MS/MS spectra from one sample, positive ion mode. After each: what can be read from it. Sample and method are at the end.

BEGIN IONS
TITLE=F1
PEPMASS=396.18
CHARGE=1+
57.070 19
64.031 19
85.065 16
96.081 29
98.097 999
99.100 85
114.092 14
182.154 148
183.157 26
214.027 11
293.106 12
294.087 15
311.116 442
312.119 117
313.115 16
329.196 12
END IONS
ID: Tentative composition C18H27N4O4S+. The selected precursor is its M+1 isotope peak. Confidence 0.73. Observed at 3.2 min.

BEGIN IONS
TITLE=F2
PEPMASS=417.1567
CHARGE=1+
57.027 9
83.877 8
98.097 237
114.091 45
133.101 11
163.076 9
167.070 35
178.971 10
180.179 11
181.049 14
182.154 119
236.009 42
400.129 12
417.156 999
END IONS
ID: Low-mass fragments fit 98.097 C6H12N+. Formula: undetermined. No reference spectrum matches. Observed at 3.2 min.

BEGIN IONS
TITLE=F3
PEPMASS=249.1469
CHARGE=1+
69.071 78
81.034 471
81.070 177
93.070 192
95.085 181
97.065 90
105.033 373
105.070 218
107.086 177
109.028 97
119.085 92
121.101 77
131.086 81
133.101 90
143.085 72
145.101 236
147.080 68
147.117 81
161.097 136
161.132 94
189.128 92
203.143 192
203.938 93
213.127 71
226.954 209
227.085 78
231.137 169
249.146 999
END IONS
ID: Low-mass fragments fit 161.132 C12H17+, 147.117 C11H15+, 145.101 C11H13+, 143.085 C11H11+, 133.101 C10H13+, 131.086 C10H11+, 121.101 C9H13+, 119.085 C9H11+, 107.086 C8H11+, 105.070 C8H9+, 97.065 C6H9O+, 95.085 C7H11+, 93.070 C7H9+, 81.070 C6H9+, 81.034 C5H5O+, 69.071 C5H9+. Formula: undetermined. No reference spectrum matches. Observed at 3.2 min.

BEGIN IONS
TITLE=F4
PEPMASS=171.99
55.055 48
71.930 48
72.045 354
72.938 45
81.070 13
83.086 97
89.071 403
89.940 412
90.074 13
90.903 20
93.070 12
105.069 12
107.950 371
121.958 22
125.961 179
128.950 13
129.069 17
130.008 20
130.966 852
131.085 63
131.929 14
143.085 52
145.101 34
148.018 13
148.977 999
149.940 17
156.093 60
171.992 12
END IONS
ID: Likely inorganic or metal-containing ion. Confidence 0.80. Observed at 3.2 min.

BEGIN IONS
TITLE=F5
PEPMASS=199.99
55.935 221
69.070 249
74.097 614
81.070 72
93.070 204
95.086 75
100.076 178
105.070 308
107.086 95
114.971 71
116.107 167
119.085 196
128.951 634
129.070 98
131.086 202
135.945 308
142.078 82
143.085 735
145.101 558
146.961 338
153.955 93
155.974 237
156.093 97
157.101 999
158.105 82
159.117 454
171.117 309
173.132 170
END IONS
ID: Reads as iron adduct ion (FeC4H13O3Cl+). This scan alone may not settle the call. Confidence 0.92. Observed at 3.2 min.

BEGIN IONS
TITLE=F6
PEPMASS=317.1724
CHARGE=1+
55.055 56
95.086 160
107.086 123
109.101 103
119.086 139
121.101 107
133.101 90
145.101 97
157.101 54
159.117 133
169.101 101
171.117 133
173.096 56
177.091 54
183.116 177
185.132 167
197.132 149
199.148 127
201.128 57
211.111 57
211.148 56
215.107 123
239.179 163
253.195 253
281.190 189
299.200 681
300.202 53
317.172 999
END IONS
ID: Low-mass fragments fit 159.117 C12H15+, 145.101 C11H13+, 133.101 C10H13+, 121.101 C9H13+, 119.086 C9H11+, 109.101 C8H13+, 107.086 C8H11+, 95.086 C7H11+, 55.055 C4H7+. Formula: undetermined. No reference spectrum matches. Observed at 3.3 min.

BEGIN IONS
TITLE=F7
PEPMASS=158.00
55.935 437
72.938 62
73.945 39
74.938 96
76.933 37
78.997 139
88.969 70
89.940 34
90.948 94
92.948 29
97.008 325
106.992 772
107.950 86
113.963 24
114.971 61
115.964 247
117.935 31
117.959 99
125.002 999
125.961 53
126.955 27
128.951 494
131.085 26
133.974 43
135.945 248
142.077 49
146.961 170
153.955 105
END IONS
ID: Likely inorganic or metal-containing ion. Confidence 0.80. Observed at 3.3 min.

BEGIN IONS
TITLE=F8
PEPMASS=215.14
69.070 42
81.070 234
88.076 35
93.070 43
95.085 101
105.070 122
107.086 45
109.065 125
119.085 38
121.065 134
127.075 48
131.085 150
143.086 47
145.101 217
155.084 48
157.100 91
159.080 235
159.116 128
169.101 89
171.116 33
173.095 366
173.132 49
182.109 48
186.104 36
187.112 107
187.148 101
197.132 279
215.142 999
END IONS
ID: Low-mass fragments fit 173.132 C13H17+, 169.101 C13H13+, 159.116 C12H15+, 145.101 C11H13+, 121.065 C8H9O+, 119.085 C9H11+, 109.065 C7H9O+, 107.086 C8H11+, 105.070 C8H9+, 95.085 C7H11+, 93.070 C7H9+, 88.076 C4H10NO+, 81.070 C6H9+, 69.070 C5H9+. Formula: undetermined. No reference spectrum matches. Observed at 3.3 min.

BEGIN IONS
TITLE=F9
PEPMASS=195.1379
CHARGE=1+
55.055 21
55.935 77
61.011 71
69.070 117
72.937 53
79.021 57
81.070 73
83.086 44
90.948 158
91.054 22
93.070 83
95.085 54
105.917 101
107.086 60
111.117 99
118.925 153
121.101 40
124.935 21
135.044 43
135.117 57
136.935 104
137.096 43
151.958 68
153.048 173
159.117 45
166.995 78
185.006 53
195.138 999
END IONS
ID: Low-mass fragments fit 135.117 C10H15+, 121.101 C9H13+, 111.117 C8H15+, 107.086 C8H11+, 95.085 C7H11+, 93.070 C7H9+, 91.054 C7H7+, 83.086 C6H11+, 81.070 C6H9+, 69.070 C5H9+, 55.055 C4H7+. Formula: undetermined. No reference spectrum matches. Observed at 3.3 min.

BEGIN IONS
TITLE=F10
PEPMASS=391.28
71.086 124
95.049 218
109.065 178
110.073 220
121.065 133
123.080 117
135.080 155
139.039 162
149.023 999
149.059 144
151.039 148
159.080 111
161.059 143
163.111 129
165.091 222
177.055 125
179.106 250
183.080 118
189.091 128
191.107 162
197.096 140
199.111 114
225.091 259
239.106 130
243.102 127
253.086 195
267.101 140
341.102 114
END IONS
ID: Low-mass fragments fit 123.080 C8H11O+, 121.065 C8H9O+, 109.065 C7H9O+, 95.049 C6H7O+, 71.086 C5H11+. Formula: undetermined. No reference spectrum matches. Observed at 3.3 min.

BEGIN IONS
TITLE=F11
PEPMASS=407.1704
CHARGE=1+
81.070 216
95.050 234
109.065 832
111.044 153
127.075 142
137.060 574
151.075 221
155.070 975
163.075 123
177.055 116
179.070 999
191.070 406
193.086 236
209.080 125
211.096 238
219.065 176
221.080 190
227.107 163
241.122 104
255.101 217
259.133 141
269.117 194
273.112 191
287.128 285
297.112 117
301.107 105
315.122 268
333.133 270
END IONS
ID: Low-mass fragments fit 127.075 C7H11O2+, 111.044 C6H7O2+, 109.065 C7H9O+, 95.050 C6H7O+, 81.070 C6H9+. Formula: undetermined. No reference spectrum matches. Observed at 3.3 min.

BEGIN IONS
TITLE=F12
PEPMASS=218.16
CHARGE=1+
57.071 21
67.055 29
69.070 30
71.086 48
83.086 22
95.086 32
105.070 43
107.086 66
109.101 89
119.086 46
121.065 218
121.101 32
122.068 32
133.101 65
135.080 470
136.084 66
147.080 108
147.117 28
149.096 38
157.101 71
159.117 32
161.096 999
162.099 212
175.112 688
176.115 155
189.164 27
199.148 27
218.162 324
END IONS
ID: Formula: undetermined. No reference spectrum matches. Observed at 3.3 min.

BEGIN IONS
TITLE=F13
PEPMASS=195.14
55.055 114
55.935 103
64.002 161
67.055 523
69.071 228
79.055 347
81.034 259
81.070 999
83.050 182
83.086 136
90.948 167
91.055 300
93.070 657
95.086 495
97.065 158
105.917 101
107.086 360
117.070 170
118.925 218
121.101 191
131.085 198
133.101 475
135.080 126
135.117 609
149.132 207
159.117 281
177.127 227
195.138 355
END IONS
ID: Low-mass fragments fit 121.101 C9H13+, 107.086 C8H11+, 97.065 C6H9O+, 95.086 C7H11+, 93.070 C7H9+, 91.055 C7H7+, 83.086 C6H11+, 83.050 C5H7O+, 81.070 C6H9+, 81.034 C5H5O+, 79.055 C6H7+, 69.071 C5H9+, 67.055 C5H7+, 55.055 C4H7+. Formula: undetermined. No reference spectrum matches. Observed at 3.4 min.

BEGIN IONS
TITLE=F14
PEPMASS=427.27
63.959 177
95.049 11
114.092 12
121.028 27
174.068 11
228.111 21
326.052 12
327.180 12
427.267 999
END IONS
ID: Low-mass fragments fit 114.092 C6H12NO+, 95.049 C6H7O+. Formula: undetermined. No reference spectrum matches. Observed at 3.4 min.

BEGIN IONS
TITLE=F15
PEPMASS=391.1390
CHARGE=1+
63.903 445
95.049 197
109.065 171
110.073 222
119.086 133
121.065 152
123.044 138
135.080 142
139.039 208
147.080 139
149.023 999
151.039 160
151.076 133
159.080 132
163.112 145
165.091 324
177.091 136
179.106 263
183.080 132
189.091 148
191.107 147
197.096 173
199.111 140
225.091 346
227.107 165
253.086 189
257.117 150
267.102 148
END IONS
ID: Low-mass fragments fit 135.080 C9H11O+, 121.065 C8H9O+, 119.086 C9H11+, 109.065 C7H9O+, 95.049 C6H7O+. Formula: undetermined. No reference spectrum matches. Observed at 3.4 min.

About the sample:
Species: Euphorbiaceae
MS platform: Q-Exactive Plus
Preparation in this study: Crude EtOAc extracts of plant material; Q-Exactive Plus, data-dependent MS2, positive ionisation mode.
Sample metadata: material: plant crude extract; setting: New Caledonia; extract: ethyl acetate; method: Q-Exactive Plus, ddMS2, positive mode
Title: New Caledonian Euphorbiaceae part1
